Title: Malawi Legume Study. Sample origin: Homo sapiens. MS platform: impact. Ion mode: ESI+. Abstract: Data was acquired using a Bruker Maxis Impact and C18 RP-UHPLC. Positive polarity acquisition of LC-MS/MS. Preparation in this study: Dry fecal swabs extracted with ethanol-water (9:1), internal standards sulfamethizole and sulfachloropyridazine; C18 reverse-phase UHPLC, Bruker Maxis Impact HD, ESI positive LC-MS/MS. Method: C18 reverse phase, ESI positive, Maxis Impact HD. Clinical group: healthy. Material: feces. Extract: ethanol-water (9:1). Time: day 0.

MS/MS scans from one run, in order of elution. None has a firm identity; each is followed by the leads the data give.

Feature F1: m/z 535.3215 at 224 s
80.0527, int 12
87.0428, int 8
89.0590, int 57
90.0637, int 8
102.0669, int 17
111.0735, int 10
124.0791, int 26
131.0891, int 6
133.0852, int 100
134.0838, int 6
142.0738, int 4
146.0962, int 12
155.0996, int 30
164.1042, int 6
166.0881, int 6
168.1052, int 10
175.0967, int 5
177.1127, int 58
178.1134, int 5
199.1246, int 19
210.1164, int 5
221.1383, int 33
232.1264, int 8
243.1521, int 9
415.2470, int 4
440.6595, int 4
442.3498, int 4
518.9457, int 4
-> Low-mass fragments fit 146.0962 C10H12N+, 89.0590 C4H9O2+. Possible markers: 89.0590 (polyethylene glycol unit).

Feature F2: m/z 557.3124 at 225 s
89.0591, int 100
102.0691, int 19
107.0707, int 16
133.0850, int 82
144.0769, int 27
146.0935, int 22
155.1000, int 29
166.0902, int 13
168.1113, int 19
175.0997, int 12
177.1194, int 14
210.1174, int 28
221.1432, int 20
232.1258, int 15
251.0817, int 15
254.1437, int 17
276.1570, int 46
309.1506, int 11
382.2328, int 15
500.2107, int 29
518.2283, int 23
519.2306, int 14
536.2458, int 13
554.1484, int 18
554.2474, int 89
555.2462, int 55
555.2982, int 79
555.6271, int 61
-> Low-mass fragments fit 107.0707 C4H11O3+, 89.0591 C4H9O2+. Possible markers: 89.0591 (polyethylene glycol unit).

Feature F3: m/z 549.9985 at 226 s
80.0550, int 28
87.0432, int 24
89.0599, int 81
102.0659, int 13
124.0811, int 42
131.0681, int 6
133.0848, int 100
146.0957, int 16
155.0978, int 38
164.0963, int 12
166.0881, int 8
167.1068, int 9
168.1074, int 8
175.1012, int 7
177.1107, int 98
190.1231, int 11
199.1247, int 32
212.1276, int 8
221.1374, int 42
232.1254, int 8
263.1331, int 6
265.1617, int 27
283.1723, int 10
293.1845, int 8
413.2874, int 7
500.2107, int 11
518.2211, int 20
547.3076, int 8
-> Low-mass fragments fit 89.0599 C4H9O2+, 87.0432 C4H7O2+. Possible markers: 89.0599 (polyethylene glycol unit).

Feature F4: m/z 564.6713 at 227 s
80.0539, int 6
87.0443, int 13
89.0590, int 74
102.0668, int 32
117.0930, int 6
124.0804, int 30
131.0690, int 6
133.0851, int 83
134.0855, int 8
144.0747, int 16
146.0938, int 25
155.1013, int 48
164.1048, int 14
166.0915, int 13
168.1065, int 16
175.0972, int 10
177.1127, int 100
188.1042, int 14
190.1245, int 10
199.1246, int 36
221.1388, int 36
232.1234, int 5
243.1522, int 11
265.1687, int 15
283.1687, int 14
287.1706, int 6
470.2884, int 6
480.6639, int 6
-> Low-mass fragments fit 89.0590 C4H9O2+, 87.0443 C4H7O2+. Possible markers: 89.0590 (polyethylene glycol unit).

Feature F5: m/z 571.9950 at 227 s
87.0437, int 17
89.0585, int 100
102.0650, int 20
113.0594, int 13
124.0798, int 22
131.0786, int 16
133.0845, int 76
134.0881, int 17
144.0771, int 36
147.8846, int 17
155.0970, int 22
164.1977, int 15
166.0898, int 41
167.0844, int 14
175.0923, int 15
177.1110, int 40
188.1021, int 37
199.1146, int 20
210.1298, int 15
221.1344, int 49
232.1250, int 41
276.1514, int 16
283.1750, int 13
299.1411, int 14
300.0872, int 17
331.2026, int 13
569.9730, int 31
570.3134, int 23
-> Low-mass fragments fit 102.0650 C3H8N3O+, 89.0585 C4H9O2+, 87.0437 C4H7O2+. Possible markers: 89.0585 (polyethylene glycol unit).

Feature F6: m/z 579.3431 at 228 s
80.0530, int 8
87.0427, int 10
89.0583, int 64
102.0668, int 9
124.0814, int 28
131.0704, int 8 <C6H11O3+>
133.0852, int 100 <C6H13O3+>
142.0924, int 5
144.0785, int 7
146.0915, int 5
155.0978, int 33
166.0891, int 11
168.1050, int 5
175.0911, int 5
177.1108, int 65 <C8H17O4+>
178.1170, int 6
188.1041, int 7
199.1259, int 33
219.1228, int 5 <C10H19O5+>
221.1389, int 43 <C10H21O5+>
239.1497, int 5 <C10H23O6+>
243.1525, int 14
254.1355, int 6
265.1633, int 6 <C12H25O6+>
276.1556, int 9
298.1699, int 5
309.1883, int 6
485.3046, int 5
-> Tentative composition C28H51O12+. A better scan would help confirm this. Confidence 0.75.

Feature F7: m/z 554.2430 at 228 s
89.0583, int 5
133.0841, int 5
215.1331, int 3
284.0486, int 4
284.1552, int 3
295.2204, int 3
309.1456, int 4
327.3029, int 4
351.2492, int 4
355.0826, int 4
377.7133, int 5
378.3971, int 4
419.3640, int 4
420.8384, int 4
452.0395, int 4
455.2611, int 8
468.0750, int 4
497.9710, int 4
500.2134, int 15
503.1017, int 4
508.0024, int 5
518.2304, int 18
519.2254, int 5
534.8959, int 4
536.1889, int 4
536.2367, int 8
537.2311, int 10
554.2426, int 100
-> Precursor loses 3 H2O to 500.2134.

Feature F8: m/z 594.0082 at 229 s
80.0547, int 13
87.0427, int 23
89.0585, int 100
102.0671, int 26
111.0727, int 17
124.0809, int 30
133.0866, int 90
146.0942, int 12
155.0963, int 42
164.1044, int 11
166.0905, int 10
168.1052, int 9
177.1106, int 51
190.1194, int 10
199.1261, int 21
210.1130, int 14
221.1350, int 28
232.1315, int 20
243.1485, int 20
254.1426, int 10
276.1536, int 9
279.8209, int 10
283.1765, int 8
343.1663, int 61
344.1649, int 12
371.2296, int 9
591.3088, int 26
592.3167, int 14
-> Low-mass fragments fit 133.0866 C6H13O3+, 89.0585 C4H9O2+. Possible markers: 133.0866 (polyethylene glycol unit), 89.0585 (polyethylene glycol unit).

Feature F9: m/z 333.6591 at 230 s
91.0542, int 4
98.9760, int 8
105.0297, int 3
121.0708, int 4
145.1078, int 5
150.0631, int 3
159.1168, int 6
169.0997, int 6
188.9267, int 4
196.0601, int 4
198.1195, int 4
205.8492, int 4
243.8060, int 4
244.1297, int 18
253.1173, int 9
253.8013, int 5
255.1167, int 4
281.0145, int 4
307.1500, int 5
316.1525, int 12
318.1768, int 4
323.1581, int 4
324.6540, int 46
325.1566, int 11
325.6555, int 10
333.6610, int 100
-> Low-mass fragments fit 91.0542 C7H7+.

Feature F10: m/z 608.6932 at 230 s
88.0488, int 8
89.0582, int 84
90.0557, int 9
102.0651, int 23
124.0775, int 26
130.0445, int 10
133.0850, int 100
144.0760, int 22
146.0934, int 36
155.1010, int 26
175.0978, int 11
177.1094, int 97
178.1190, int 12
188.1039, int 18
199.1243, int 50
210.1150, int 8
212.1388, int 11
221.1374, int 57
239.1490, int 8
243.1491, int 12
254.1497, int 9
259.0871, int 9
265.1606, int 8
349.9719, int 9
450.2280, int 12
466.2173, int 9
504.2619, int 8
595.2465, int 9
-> Low-mass fragments fit 144.0760 C5H10N3O2+, 102.0651 C3H8N3O+, 90.0557 C3H8NO2+.

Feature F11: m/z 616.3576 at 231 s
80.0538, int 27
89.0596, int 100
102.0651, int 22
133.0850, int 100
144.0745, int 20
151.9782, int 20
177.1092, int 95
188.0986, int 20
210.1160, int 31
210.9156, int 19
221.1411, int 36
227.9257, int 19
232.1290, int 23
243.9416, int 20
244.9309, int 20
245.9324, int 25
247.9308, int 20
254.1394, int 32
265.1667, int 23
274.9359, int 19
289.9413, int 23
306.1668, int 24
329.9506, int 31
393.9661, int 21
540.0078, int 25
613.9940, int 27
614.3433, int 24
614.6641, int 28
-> Low-mass fragments fit 102.0651 C3H8N3O+, 89.0596 C4H9O2+. Possible markers: 89.0596 (polyethylene glycol unit).

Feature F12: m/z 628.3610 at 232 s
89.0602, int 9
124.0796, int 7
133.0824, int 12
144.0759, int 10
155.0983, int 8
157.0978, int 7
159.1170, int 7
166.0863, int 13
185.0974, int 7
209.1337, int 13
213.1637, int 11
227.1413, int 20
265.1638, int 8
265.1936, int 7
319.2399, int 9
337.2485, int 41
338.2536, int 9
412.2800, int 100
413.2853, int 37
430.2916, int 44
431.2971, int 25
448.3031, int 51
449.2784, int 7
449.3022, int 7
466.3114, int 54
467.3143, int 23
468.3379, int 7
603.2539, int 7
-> Precursor loses C6H10O5 to 466.3114. Low-mass fragments fit 159.1170 C12H15+, 144.0759 C5H10N3O2+, 89.0602 C4H9O2+.

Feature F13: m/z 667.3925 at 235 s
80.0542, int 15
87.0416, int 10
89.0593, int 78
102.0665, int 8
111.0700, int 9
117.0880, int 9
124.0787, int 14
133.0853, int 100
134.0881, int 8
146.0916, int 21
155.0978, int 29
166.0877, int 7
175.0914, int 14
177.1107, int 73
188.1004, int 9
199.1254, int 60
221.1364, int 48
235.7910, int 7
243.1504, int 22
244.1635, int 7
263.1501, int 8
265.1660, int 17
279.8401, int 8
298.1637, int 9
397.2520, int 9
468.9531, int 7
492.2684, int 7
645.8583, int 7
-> Low-mass fragments fit 146.0916 C5H12N3O2+, 89.0593 C4H9O2+. Possible markers: 89.0593 (polyethylene glycol unit).

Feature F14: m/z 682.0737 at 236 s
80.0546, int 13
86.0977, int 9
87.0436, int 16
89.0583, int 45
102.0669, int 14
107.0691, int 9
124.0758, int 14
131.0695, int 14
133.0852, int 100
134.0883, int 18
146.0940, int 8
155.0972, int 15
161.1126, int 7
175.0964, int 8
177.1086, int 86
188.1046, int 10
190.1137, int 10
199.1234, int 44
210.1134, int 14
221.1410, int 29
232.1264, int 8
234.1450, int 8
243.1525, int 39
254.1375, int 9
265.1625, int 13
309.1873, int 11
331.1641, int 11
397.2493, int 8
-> Low-mass fragments fit 107.0691 C4H11O3+, 87.0436 C4H7O2+, 86.0977 C5H12N+.

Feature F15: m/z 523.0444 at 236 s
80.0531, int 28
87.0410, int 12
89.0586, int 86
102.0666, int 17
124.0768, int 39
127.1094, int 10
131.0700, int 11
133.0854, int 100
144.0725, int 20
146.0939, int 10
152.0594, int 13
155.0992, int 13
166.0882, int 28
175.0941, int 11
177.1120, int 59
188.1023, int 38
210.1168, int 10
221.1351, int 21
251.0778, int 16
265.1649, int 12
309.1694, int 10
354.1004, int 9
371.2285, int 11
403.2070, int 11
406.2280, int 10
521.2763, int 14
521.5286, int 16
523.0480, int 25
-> Low-mass fragments fit 124.0768 C7H10NO+, 89.0586 C4H9O2+. Possible markers: 89.0586 (polyethylene glycol unit).

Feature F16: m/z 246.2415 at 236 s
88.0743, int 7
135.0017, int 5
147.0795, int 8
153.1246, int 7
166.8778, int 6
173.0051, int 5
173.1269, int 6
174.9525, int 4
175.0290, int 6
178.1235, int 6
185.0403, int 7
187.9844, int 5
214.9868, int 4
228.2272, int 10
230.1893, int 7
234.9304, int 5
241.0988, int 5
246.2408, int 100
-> Ion formula C14H32NO2+; adduct and structure open. A better scan would help confirm this.

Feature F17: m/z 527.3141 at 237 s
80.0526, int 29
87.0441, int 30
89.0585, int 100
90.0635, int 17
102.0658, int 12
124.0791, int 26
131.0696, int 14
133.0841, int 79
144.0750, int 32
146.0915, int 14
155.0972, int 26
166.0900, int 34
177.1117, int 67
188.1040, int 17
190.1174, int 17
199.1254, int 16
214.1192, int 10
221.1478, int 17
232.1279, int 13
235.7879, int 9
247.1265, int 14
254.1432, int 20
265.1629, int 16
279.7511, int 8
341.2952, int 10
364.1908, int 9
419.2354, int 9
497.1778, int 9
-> Low-mass fragments fit 146.0915 C5H12N3O2+, 89.0585 C4H9O2+, 87.0441 C4H7O2+. Possible markers: 89.0585 (polyethylene glycol unit).

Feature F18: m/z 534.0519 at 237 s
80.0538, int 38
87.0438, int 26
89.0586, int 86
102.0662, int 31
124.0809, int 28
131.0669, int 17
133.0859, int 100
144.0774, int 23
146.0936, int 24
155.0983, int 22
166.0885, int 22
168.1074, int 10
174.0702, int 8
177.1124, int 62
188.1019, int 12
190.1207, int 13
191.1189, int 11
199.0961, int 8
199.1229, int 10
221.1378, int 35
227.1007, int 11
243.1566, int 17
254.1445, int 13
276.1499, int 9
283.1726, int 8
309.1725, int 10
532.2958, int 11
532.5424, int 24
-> Low-mass fragments fit 89.0586 C4H9O2+, 87.0438 C4H7O2+. Possible markers: 89.0586 (polyethylene glycol unit).

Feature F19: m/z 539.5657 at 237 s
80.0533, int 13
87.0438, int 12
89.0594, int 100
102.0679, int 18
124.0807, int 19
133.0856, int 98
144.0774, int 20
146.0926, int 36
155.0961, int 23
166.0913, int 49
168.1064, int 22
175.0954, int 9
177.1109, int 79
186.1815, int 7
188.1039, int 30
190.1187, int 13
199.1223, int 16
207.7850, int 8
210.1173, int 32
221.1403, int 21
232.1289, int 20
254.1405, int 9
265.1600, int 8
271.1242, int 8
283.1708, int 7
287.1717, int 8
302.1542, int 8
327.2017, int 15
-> Low-mass fragments fit 89.0594 C4H9O2+, 87.0438 C4H7O2+. Possible markers: 89.0594 (polyethylene glycol unit).
